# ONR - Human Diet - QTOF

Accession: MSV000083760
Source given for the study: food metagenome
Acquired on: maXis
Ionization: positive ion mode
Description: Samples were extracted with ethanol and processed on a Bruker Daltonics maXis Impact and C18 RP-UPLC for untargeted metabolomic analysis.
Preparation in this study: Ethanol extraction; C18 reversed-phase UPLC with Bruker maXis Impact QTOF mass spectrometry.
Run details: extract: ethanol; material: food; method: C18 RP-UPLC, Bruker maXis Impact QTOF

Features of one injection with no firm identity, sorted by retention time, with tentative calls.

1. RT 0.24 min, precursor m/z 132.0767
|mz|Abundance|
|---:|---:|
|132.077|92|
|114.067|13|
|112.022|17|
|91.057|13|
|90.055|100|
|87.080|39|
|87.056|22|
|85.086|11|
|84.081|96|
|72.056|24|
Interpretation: [M+H]+ of C4H9N3O2, probably Creatine, CN(CC(=O)O)C(=N)N.
Candidates for C4H9N3O2 [M+H]+, with the chance of each: Creatine, CN(CC(=O)O)C(=N)N, p=78% | other, p=22%
Assigned peaks: m/z 87.056 C3H7N2O+ (CH3NO lost) | m/z 90.055 C3H8NO2+ (CH2N2 lost) | m/z 114.067 C4H8N3O+ (H2O lost) | m/z 132.077 precursor

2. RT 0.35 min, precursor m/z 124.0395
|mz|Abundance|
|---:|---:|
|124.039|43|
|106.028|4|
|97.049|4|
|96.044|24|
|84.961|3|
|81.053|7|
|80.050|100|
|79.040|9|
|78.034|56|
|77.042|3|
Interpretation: [M+H]+ of C6H5NO2, probably nicotinic acid, O=C(O)c1cccnc1. Class: Pyridines and derivatives.
Candidates for C6H5NO2 [M+H]+, with the chance of each: nicotinic acid, O=C(O)c1cccnc1, p=89% | other, p=11%
Assigned peaks: m/z 78.034 C5H4N+ (CH2O2 lost) | m/z 80.050 C5H6N+ (CO2 lost) | m/z 96.044 C5H6NO+ (CO lost) | m/z 124.039 precursor

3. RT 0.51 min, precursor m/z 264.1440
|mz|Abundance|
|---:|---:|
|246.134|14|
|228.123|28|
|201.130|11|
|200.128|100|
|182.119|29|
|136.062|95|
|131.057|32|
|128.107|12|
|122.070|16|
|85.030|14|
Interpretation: Likely formula C11H21NO6 ([M+H]+, ion C11H22NO6+). A better scan would help confirm this.
Candidates for C11H21NO6 [M+H]+, with the chance of each: CC(C)CC(NCC(=O)C(O)C(O)CO)C(=O)O, p=17% | CC(C)CC(NCC1(O)OCC(O)C1O)C(=O)O (in silico), p=15% | other, p=68%
Assigned peaks: m/z 128.107 C7H14NO+ | m/z 136.062 C4H10NO4+ | m/z 182.119 C10H16NO2+ (CH6O4 lost) | m/z 200.128 C10H18NO3+ (CH2O2 + H2O lost) | m/z 228.123 C11H18NO4+ (2 H2O lost) | m/z 246.134 C11H20NO5+ (H2O lost)

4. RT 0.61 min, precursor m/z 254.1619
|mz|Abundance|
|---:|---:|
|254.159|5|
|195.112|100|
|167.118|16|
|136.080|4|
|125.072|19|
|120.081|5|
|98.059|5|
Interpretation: Tentatively Verpacamide A, NC(N)=NCCCC1NC(=O)C2CCCN2C1=O or a related isomer (C11H19N5O2, [M+H]+).
Candidates for C11H19N5O2 [M+H]+, with the chance of each: Verpacamide A, NC(N)=NCCCC1NC(=O)C2CCCN2C1=O, p=58% | other, p=42%
Assigned peaks: m/z 120.081 C8H10N+ | m/z 125.072 C6H9N2O+ | m/z 167.118 C9H15N2O+ (C2H5N3O lost) | m/z 254.159 precursor

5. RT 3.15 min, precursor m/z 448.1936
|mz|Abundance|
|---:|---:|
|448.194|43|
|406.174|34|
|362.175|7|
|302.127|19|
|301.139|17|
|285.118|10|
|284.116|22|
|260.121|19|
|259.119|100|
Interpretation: [M+H]+ of C19H25N7O6; best candidate, uncertain: NC1=NC2NCC(CNc3ccc(C(=O)NC(CCC(=O)O)C(=O)O)cc3)NC2C(=O)N1.
Candidates for C19H25N7O6 [M+H]+, with the chance of each: NC1=NC2NCC(CNc3ccc(C(=O)NC(CCC(=O)O)C(=O)O)cc3)NC2C(=O)N1, p=57% | other, p=43%
Assigned peaks: m/z 259.119 C12H19O6+ | m/z 284.116 C16H16N2O3+• | m/z 301.139 C11H19N5O5+• | m/z 302.127 C14H16N5O3+ | m/z 406.174 C18H24N5O6+ (CH2N2 lost) | m/z 448.194 precursor

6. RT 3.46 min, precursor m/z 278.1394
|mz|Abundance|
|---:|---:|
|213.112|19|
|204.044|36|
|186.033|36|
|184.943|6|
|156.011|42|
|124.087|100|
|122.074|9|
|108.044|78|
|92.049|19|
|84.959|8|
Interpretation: By mass alone: 124.087 C6H10N3+, 108.044 C6H6NO+.

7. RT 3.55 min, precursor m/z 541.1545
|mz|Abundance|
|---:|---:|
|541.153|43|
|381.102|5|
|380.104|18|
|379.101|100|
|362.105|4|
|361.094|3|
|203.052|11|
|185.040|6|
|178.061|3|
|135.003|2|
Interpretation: Tentatively COc1cc(C=CC(=O)OCC2OC(CO)(OC3OC(CO)C(O)C(O)C3O)C(O)C2O)ccc1O or a related isomer (C22H30O14, [M+Na]+).
Candidates for C22H30O14 [M+Na]+, with the chance of each: Arillatose B, COc1cc(C=CC(=O)OCC2OC(OC3(CO)OC(CO)C(O)C3O)C(O)C(O)C2O)ccc1O, p=17% | COc1cc(C=CC(=O)OCC2OC(CO)(OC3OC(CO)C(O)C(O)C3O)C(O)C2O)ccc1O, p=6% | Sibiricose A5, COc1cc(C=CC(=O)OC2C(O)C(CO)OC2(CO)OC2OC(CO)C(O)C(O)C2O)ccc1O, p=5% | other, p=72%
Assigned peaks: m/z 379.101 C16H20NaO9+ | m/z 381.102 C12H22NaO12+ | m/z 541.153 precursor

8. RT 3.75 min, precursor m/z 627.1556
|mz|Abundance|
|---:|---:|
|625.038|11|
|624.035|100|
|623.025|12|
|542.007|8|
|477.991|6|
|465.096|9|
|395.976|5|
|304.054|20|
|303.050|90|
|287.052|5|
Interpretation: Ion formula probably C27H31O17+. Some main peaks are unassigned, so the spectrum may be mixed.

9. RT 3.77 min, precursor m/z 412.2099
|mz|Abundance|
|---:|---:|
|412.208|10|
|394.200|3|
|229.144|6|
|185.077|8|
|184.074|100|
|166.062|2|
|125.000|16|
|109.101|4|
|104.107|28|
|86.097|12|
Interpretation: A weak lead: LPC 9:1;O, C17H34NO8P, [M+H]+.
Assigned peaks: m/z 86.097 C5H12N+ | m/z 104.107 C5H14NO+ | m/z 109.101 C8H13+ | m/z 125.000 C2H6O4P+ | m/z 184.074 C5H15NO4P+ | m/z 229.144 C12H21O4+ | m/z 412.208 precursor

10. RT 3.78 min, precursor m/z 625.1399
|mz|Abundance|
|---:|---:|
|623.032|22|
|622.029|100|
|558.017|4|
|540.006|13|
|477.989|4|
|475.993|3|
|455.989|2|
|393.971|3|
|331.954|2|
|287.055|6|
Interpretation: Ion formula probably C27H29O17+. A better scan would help confirm this. Some main peaks are unassigned, so the spectrum may be mixed.

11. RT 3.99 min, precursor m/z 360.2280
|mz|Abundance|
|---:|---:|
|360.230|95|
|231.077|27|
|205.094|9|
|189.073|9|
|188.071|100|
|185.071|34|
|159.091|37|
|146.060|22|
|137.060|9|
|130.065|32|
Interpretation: By mass alone: 137.060 C8H9O2+, 130.065 C9H8N+. Often a marker: 130.065 (indole methylene); isomers are possible.

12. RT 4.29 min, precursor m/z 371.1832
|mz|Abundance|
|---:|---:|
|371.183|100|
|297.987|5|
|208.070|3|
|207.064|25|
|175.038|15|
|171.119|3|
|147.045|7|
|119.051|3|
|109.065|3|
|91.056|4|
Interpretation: By mass alone: 109.065 C7H9O+.

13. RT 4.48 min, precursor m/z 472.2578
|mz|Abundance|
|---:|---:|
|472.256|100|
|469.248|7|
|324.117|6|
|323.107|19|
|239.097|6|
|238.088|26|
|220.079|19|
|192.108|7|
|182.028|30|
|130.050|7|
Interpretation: By mass alone: 130.050 C5H8NO3+.

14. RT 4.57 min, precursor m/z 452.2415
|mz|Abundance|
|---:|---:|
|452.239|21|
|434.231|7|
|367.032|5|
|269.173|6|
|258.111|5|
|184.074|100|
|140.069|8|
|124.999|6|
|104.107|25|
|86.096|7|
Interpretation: A weak lead: LPC 12:2;O, C20H38NO8P, [M+H]+.
Assigned peaks: m/z 86.096 C5H12N+ | m/z 104.107 C5H14NO+ | m/z 124.999 C2H6O4P+ | m/z 184.074 C5H15NO4P+ | m/z 258.111 C8H21NO6P+ | m/z 434.231 C20H37NO7P+ (H2O lost) | m/z 452.239 precursor

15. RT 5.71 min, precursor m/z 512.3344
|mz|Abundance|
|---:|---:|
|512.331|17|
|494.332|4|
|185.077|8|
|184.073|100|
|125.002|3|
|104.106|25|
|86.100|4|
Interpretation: A weak lead: LPC 16:0;O, C24H50NO8P, [M+H]+. A better scan would help confirm this.
Assigned peaks: m/z 184.073 C5H15NO4P+ | m/z 512.331 precursor

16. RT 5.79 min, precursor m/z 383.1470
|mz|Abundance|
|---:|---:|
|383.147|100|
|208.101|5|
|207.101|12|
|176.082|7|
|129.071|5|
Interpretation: Ion formula probably C20H24NaO6+.
Assigned peaks: m/z 129.071 C10H9+ | m/z 207.101 C10H16NaO3+ | m/z 383.147 precursor

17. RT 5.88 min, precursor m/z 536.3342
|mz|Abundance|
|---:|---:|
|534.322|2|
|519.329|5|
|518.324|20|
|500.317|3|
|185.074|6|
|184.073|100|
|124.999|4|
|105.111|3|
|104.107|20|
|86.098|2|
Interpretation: Likely formula C26H50NO8P ([M+H]+, ion C26H51NO8P+). Class: Glycerophospholipids.
Assigned peaks: m/z 104.107 C5H14NO+ | m/z 184.073 C5H15NO4P+

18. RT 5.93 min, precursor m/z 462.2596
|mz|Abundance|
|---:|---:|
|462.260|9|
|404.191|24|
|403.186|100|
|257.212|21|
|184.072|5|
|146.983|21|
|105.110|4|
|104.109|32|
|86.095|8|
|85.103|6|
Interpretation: Likely the lipid LPC 12:0 (C20H42NO7P, [M+Na]+). Another ion of the same compound would help confirm this.
Assigned peaks: m/z 146.983 C2H5NaO4P+ | m/z 257.212 C15H29O3+ | m/z 403.186 C17H33NaO7P+ (C3H9N lost) | m/z 462.260 precursor

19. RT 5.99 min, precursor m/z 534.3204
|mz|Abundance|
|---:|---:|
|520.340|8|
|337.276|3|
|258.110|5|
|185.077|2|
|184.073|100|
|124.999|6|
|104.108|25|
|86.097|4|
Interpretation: Ion formula probably C26H49NO8P+.
Assigned peaks: m/z 86.097 C5H12N+ | m/z 104.108 C5H14NO+ | m/z 184.073 C5H15NO4P+ | m/z 258.110 C8H21NO6P+

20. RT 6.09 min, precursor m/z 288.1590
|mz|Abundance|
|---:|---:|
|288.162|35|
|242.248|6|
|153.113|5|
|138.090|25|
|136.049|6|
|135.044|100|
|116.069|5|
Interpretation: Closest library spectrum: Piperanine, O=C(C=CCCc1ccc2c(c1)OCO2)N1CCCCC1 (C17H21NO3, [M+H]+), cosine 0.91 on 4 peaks; too weak to name it. Ranked ion formulas (unconfirmed): C17H22NO3+ (41% of fragment height).

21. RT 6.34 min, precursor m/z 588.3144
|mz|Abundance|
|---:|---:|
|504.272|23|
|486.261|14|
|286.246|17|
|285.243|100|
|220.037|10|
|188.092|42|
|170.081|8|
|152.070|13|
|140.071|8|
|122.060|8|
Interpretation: Likely formula C25H50NO12P ([M+H]+, ion C25H51NO12P+).
Assigned peaks: m/z 122.060 C7H8NO+ | m/z 140.071 C7H10NO2+ | m/z 152.070 C8H10NO2+ | m/z 170.081 C8H12NO3+ | m/z 188.092 C8H14NO4+ | m/z 220.037 C7H11NO5P+ | m/z 285.243 C17H33O3+ | m/z 504.272 C24H43NO8P+ (CH8O4 lost)

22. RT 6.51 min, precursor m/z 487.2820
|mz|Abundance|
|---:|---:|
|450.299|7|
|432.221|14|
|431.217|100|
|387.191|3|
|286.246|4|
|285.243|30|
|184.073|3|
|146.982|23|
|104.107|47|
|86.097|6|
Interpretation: By mass alone: 104.107 C5H14NO+, 86.097 C5H12N+. Often a marker: 104.107 (choline); isomers are possible.

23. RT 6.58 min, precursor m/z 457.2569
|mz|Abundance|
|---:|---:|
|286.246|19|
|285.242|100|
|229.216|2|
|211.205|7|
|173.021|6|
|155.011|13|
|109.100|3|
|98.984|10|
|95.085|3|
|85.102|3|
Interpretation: A weak lead: LPG 14:0, C20H41O9P, [M+H]+.
Assigned peaks: m/z 98.984 H4O4P+ | m/z 155.011 C3H8O5P+ | m/z 173.021 C3H10O6P+ | m/z 285.242 C17H33O3+

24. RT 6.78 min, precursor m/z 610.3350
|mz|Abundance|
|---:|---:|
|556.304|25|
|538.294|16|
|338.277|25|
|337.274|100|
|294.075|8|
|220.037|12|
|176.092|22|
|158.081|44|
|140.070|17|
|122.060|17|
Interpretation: Ion formula probably C28H53NO11P+.
Assigned peaks: m/z 122.060 C7H8NO+ | m/z 140.070 C7H10NO2+ | m/z 158.081 C7H12NO3+ | m/z 176.092 C7H14NO4+ | m/z 220.037 C7H11NO5P+ | m/z 294.075 C10H17NO7P+ | m/z 337.274 C21H37O3+ | m/z 538.294 C28H45NO7P+ (H8O4 lost) | m/z 556.304 C28H47NO8P+ (3 H2O lost)

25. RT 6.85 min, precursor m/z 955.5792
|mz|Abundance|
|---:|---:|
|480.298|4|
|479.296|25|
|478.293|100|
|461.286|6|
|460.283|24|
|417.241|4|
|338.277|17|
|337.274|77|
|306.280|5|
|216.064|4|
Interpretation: Ion formula probably C46H89N2O14P2+.
Assigned peaks: m/z 216.064 C5H15NO6P+ | m/z 306.280 C20H36NO+ | m/z 337.274 C21H37O3+ | m/z 460.283 C23H43NO6P+ | m/z 478.293 C23H45NO7P+

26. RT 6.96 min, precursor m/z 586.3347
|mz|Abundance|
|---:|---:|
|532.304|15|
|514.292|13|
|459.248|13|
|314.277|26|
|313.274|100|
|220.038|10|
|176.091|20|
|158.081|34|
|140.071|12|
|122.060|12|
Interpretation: Likely formula C26H52NO11P ([M+H]+, ion C26H53NO11P+).
Assigned peaks: m/z 122.060 C7H8NO+ | m/z 140.071 C7H10NO2+ | m/z 158.081 C7H12NO3+ | m/z 176.091 C7H14NO4+ | m/z 220.038 C7H11NO5P+ | m/z 313.274 C19H37O3+ | m/z 532.304 C26H47NO8P+ (3 H2O lost)

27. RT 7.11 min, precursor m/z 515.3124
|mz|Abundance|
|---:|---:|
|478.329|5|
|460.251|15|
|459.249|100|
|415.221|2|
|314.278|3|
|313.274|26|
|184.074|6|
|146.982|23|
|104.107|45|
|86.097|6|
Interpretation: Ranked ion formulas (unconfirmed): C29H43N2O6+ (53% of fragment height). By mass alone: 104.107 C5H14NO+, 86.097 C5H12N+. Often a marker: 104.107 (choline); isomers are possible.

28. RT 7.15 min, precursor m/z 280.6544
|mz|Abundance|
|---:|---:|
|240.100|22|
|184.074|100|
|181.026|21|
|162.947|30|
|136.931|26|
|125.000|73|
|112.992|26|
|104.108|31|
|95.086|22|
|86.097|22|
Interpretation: Likely inorganic or metal-containing ion. A better scan would help confirm this.

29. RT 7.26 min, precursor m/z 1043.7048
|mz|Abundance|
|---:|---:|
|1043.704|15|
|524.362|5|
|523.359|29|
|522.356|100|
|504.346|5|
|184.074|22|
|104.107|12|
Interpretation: Ion formula C52H105N2O14P2+; adduct and structure open. Some main peaks are unassigned, so the spectrum may be mixed.

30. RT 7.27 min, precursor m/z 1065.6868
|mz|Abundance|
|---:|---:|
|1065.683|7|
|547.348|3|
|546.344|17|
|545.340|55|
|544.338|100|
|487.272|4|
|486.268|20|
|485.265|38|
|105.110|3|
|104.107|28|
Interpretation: Ion formula C52H104N2NaO14P2+; adduct and structure open. Some main peaks are unassigned, so the spectrum may be mixed.
